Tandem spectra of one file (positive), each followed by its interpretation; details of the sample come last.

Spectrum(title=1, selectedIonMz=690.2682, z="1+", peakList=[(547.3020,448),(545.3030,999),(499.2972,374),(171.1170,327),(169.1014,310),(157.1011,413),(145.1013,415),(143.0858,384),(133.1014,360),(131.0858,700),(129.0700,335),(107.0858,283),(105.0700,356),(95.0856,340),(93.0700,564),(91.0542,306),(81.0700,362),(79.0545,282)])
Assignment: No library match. No formula scored well. By mass alone: 171.1170 C13H15+, 169.1014 C13H13+, 157.1011 C12H13+, 145.1013 C11H13+, 143.0858 C11H11+, 133.1014 C10H13+, 131.0858 C10H11+, 129.0700 C10H9+, 107.0858 C8H11+, 105.0700 C8H9+, 95.0856 C7H11+, 93.0700 C7H9+, 91.0542 C7H7+, 81.0700 C6H9+, 79.0545 C6H7+. Commonly read as 91.0542 (benzyl or tropylium), though other structures fit. Retention 376 s.

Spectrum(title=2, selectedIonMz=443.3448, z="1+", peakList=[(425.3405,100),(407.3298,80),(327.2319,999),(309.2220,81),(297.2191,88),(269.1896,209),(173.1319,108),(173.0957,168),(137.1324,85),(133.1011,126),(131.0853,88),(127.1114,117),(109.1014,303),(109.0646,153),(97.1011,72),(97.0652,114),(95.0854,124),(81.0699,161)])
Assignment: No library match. No formula scored well. By mass alone: 173.1319 C13H17+, 137.1324 C10H17+, 133.1011 C10H13+, 131.0853 C10H11+, 109.1014 C8H13+, 97.1011 C7H13+, 97.0652 C6H9O+, 95.0854 C7H11+, 81.0699 C6H9+. Retention 366 s.

Spectrum(title=3, selectedIonMz=297.2539, z="1+", peakList=[(265.2169,74),(250.9381,33),(232.9282,51),(169.1226,29),(168.1019,999,"C9H14NO2+"),(150.0914,739,"C9H12NO+"),(149.0962,20),(130.1387,22),(109.1012,41,"C8H13+"),(107.0857,22),(96.0812,24),(95.0856,104,"C7H11+"),(91.8876,20),(81.0701,42,"C6H9+")])
Assignment: Likely formula C17H29NO2 ([M+NH4]+, ion C17H33N2O2+). Confidence 0.73. Retention 381 s.

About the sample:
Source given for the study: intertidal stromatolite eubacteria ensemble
Mass spectrometer: Q Exactive
Preparation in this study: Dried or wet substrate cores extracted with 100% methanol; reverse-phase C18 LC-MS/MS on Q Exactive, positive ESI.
Sample: material: stromatolite substrate core; method: C18 reverse phase, positive ESI, Q Exactive; core depth: top; extract: methanol (100%)
Project: South African (Nov 2018) and San Diego (Jan 2019) stromatolites tissue/substrate only ESI+
